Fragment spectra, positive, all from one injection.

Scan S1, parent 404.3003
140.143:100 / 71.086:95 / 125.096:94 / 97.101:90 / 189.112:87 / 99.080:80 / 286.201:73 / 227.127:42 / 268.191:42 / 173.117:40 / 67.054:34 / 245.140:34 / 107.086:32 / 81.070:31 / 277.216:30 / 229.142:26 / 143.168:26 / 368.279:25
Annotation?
Best ion formula, uncertain: C21H42NO6+. (p = 0.75). RT 5.2 min.
Fragment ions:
67.054 = C5H7+
71.086 = C5H11+
81.070 = C6H9+
97.101 = C7H13+
99.080 = C6H11O+
107.086 = C8H11+
125.096 = C8H13O+
140.143 = C9H18N+
173.117 = C9H17O3+
189.112 = C9H17O4+
277.216 = C18H29O2+ (C3H13NO4 lost)
286.201 = C15H28NO4+ (C6H14O2 lost)
368.279 = C21H38NO4+ (2 H2O lost)

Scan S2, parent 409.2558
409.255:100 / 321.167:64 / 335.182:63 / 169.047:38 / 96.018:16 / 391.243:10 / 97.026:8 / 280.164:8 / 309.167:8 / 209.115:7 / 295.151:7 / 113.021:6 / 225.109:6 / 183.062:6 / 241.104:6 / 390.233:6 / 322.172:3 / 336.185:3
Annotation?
Best ion formula, uncertain: C21H38NaO6+. This scan alone may not settle the call. (p = 0.79). RT 5.9 min.
Fragment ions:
97.026 = C3H6NaO2+
113.021 = C3H6NaO3+
169.047 = C6H10NaO4+
183.062 = C7H12NaO4+
209.115 = C10H18NaO3+
225.109 = C10H18NaO4+ (C11H20O2 lost)
241.104 = C10H18NaO5+ (C11H20O lost)
295.151 = C14H24NaO5+ (C7H14O lost)
309.167 = C15H26NaO5+ (C6H12O lost)
321.167 = C16H26NaO5+ (C5H12O lost)
335.182 = C17H28NaO5+ (C4H10O lost)
409.255 = C21H38NaO6+ precursor

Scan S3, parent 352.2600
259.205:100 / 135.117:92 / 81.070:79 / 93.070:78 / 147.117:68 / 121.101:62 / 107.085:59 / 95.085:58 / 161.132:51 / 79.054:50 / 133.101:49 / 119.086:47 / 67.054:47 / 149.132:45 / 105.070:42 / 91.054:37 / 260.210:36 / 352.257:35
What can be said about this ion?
Tentative formulas, best first: C19H34N3O3+ (score 0.12, explains 96%). Fragments with one fitting formula: 161.132 C12H17+, 149.132 C11H17+, 147.117 C11H15+, 135.117 C10H15+, 133.101 C10H13+, 121.101 C9H13+, 119.086 C9H11+, 107.085 C8H11+, 105.070 C8H9+, 95.085 C7H11+, 93.070 C7H9+, 91.054 C7H7+, 81.070 C6H9+, 79.054 C6H7+, 67.054 C5H7+. Commonly read as 91.054 (benzyl or tropylium), though other structures fit. RT 5.7 min.

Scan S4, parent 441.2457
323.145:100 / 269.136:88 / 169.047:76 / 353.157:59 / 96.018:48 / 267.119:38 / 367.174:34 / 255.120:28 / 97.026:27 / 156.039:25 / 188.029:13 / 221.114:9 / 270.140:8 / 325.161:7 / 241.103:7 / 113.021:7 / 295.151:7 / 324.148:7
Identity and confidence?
Ion C21H38NaO8+, likely [M+Na]+ of C21H38O8; structure open. This scan alone may not settle the call. (p = 0.72). RT 4.5 min.
Fragment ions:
97.026 = C3H6NaO2+
113.021 = C3H6NaO3+
169.047 = C6H10NaO4+
221.114 = C11H18NaO3+
255.120 = C11H20NaO5+ (C10H18O3 lost)
267.119 = C12H20NaO5+ (C9H18O3 lost)
269.136 = C12H22NaO5+ (C9H16O3 lost)
295.151 = C14H24NaO5+ (C7H14O3 lost)
323.145 = C15H24NaO6+ (C6H14O2 lost)
325.161 = C15H26NaO6+ (C6H12O2 lost)
353.157 = C16H26NaO7+ (C5H12O lost)
367.174 = C17H28NaO7+ (C4H10O lost)

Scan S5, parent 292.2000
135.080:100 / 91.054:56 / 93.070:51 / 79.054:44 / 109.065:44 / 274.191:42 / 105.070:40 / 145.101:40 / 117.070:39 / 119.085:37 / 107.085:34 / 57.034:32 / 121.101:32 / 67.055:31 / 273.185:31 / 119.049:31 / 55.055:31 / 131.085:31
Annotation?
Fragments with one fitting formula: 145.101 C11H13+, 135.080 C9H11O+, 131.085 C10H11+, 121.101 C9H13+, 119.085 C9H11+, 117.070 C9H9+, 109.065 C7H9O+, 107.085 C8H11+, 93.070 C7H9+, 91.054 C7H7+, 79.054 C6H7+, 67.055 C5H7+, 57.034 C3H5O+, 55.055 C4H7+. Commonly read as 91.054 (benzyl or tropylium), though other structures fit. RT 5.1 min.

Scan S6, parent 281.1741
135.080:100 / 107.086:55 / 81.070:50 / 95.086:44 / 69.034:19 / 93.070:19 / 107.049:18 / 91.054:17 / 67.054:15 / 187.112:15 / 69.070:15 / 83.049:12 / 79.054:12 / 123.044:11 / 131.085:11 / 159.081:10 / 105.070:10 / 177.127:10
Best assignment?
Best ion formula, uncertain: C16H25O4+. (p = 0.71). RT 5.6 min.
Ranked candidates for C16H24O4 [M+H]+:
CC1CCCC=CC2CC(O)CC2C(O)C=CC(=O)O1 (0.12)
not listed (0.88)
Fragment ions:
67.054 = C5H7+
69.034 = C4H5O+
69.070 = C5H9+
79.054 = C6H7+
81.070 = C6H9+
83.049 = C5H7O+ (C11H18O3 lost)
91.054 = C7H7+ (C9H18O4 lost)
93.070 = C7H9+ (C9H16O4 lost)
95.086 = C7H11+ (C9H14O4 lost)
105.070 = C8H9+ (C8H16O4 lost)
107.049 = C7H7O+ (C9H18O3 lost)
107.086 = C8H11+ (C8H14O4 lost)
123.044 = C7H7O2+ (C9H18O2 lost)
131.085 = C10H11+ (C6H14O4 lost)
135.080 = C9H11O+ (C7H14O3 lost)
177.127 = C12H17O+ (C4H8O3 lost)
187.112 = C13H15O+ (C3H10O3 lost)

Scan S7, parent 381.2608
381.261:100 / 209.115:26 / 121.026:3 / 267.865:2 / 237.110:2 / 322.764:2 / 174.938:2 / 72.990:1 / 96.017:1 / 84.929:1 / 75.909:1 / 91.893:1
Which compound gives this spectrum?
Best ion formula, uncertain: C20H38NaO5+. This scan alone may not settle the call. (p = 0.80). RT 5.8 min.
Fragment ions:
72.990 = H2NaO3+
121.026 = C5H6NaO2+
209.115 = C10H18NaO3+ (C10H20O2 lost)
237.110 = C11H18NaO4+ (C9H20O lost)
381.261 = C20H38NaO5+ precursor

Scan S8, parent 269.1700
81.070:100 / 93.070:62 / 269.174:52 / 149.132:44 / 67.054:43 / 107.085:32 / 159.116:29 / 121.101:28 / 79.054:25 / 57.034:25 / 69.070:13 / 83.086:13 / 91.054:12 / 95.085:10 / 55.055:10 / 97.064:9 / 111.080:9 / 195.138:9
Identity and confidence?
Fragments with one fitting formula: 149.132 C11H17+, 121.101 C9H13+, 107.085 C8H11+, 95.085 C7H11+, 93.070 C7H9+, 91.054 C7H7+, 83.086 C6H11+, 81.070 C6H9+, 79.054 C6H7+, 69.070 C5H9+, 67.054 C5H7+, 57.034 C3H5O+, 55.055 C4H7+. RT 4.6 min.

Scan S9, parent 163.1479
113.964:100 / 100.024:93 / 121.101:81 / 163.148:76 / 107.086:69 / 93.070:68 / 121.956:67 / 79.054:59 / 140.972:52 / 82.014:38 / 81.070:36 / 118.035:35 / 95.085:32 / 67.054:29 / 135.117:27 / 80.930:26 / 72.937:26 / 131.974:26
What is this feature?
Composition C12H19+; not identified further. RT 5.9 min.

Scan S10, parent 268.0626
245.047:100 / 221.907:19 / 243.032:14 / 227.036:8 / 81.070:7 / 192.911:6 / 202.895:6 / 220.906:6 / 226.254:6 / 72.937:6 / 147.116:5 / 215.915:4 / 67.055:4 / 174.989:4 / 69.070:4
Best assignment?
Fragments with one fitting formula: 81.070 C6H9+. RT 5.7 min.

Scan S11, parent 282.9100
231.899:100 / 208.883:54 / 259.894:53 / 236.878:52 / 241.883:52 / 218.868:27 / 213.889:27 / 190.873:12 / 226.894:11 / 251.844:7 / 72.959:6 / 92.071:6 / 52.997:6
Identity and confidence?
Reads as inorganic or metal-containing ion. (p = 0.80). RT 5.4 min.

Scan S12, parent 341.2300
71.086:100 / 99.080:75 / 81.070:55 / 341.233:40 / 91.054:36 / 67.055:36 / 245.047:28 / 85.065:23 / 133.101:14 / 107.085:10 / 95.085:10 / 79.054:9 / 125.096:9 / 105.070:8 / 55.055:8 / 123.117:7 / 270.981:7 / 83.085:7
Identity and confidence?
Tentative formulas, best first: C17H34NaO5+ (score 0.08, explains 81%). Fragments with one fitting formula: 133.101 C10H13+, 125.096 C8H13O+, 123.117 C9H15+, 107.085 C8H11+, 105.070 C8H9+, 99.080 C6H11O+, 95.085 C7H11+, 91.054 C7H7+, 85.065 C5H9O+, 83.085 C6H11+, 81.070 C6H9+, 79.054 C6H7+, 71.086 C5H11+, 67.055 C5H7+. Commonly read as 91.054 (benzyl or tropylium), though other structures fit. RT 5.4 min.

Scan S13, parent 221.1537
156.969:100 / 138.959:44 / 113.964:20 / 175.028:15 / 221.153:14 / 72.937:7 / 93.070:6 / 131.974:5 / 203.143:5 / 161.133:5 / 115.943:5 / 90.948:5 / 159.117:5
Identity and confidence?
Best ion formula, uncertain: C14H21O2+. Some main peaks are unassigned, so the spectrum may be mixed. RT 5.6 min.

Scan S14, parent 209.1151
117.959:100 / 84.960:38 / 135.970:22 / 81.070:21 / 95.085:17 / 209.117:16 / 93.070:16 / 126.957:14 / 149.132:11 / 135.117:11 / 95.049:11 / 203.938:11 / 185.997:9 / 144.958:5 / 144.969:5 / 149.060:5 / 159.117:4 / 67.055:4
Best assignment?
Fragments with one fitting formula: 149.132 C11H17+, 135.117 C10H15+, 95.085 C7H11+, 81.070 C6H9+. RT 5.6 min.

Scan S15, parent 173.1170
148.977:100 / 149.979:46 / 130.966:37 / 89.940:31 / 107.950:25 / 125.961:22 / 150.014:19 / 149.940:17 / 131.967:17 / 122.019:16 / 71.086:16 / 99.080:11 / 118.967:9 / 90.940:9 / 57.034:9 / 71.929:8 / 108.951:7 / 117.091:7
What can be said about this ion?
Composition C9H17O3+; not identified further. This scan alone may not settle the call. Some main peaks are unassigned, so the spectrum may be mixed. RT 5.1 min.

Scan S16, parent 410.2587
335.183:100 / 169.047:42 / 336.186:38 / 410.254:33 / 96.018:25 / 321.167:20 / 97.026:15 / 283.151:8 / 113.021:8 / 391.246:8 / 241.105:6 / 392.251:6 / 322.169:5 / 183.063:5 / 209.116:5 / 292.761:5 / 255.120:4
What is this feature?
Best ion formula, uncertain: C21H38NaO6+. The selected precursor is its M+1 isotope peak. (p = 0.53). RT 5.9 min.

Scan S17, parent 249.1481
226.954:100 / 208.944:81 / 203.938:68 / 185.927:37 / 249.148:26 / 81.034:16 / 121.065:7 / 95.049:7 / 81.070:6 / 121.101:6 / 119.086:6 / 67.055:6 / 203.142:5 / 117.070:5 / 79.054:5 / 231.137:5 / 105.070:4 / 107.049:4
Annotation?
Composition C15H21O3+; not identified further. This scan alone may not settle the call. Some main peaks are unassigned, so the spectrum may be mixed. RT 4.8 min.

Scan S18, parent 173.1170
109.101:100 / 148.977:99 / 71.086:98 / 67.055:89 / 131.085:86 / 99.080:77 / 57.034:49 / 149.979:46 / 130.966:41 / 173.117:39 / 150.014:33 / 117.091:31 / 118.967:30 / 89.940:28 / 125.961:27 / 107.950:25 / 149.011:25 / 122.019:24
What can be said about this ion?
Ion C9H17O3+, likely [M+H]+ of C9H16O3; structure open. RT 6.0 min.

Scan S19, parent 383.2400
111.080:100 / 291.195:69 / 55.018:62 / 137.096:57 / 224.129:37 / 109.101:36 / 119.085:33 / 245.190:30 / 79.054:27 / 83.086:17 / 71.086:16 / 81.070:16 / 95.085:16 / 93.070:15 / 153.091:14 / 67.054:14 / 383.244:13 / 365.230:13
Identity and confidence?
Tentative formulas, best first: C19H36NaO6+ (score 0.24, explains 94%). Neutral losses: H2O to 365.230. Fragments with one fitting formula: 153.091 C9H13O2+, 137.096 C9H13O+, 119.085 C9H11+, 111.080 C7H11O+, 109.101 C8H13+, 95.085 C7H11+, 93.070 C7H9+, 83.086 C6H11+, 81.070 C6H9+, 79.054 C6H7+, 71.086 C5H11+, 67.054 C5H7+, 55.018 C3H3O+. RT 4.8 min.

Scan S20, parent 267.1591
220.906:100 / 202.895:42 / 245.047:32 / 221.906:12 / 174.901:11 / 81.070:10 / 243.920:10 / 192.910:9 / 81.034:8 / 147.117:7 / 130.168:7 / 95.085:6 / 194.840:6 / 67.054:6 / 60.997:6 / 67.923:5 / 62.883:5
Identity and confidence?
Reads as inorganic or metal-containing ion. (p = 0.80). RT 4.8 min.

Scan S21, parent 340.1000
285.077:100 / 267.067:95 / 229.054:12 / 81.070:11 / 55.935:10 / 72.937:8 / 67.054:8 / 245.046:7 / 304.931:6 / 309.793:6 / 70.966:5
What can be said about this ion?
Fragments with one fitting formula: 81.070 C6H9+, 67.054 C5H7+. RT 6.0 min.

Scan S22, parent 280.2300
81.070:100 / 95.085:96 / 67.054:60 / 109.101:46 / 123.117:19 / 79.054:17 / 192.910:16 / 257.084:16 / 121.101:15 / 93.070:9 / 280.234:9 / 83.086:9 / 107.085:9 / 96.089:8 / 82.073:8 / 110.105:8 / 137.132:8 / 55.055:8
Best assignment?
Fragments with one fitting formula: 79.054 C6H7+, 67.054 C5H7+, 55.055 C4H7+. RT 6.0 min.

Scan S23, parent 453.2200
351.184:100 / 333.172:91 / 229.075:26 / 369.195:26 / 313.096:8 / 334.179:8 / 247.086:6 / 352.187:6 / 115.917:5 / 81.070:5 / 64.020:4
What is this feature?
Tentative formulas, best first: C26H33N2O3S+ (score 0.75, explains 76%). The first would be C26H32N2O3S as [M+H]+. If C26H33N2O3S+: fragment formulas: 369.195 C25H25N2O+, 351.184 C25H23N2+, 334.179 C22H24NO2+, 247.086 C16H11N2O+, 229.075 C16H9N2+, 81.070 C6H9+. RT 6.0 min.

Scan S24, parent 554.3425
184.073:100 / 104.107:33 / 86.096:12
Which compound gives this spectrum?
A weak lead: PC 18:0;O, C26H52NO9P, [M+H]+. (p = 0.92). RT 5.3 min.
Fragment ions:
86.096 = C5H12N+
104.107 = C5H14NO+
184.073 = C5H15NO4P+

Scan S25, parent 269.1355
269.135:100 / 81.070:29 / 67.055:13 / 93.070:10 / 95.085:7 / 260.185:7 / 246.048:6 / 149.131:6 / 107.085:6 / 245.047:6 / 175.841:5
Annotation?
Best ion formula, uncertain: C12H22NaO5+. This ion alone may not settle the call. (p = 0.85). RT 5.6 min.
Fragment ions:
67.055 = C5H7+
81.070 = C6H9+ (C6H13NaO5 lost)
93.070 = C7H9+ (C5H13NaO5 lost)
95.085 = C7H11+ (C5H11NaO5 lost)
107.085 = C8H11+ (C4H11NaO5 lost)
149.131 = C11H17+ (CH5NaO5 lost)
269.135 = C12H22NaO5+ precursor

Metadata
Organism: Mus musculus
Mass spectrometer: Q Exactive
Extract: methanol-water (1:1)
Method: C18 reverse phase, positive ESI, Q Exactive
Sex: female
Title: ABX 3D Mouse Plates 17-21
Keywords: Antibiotics, mouse models
Repository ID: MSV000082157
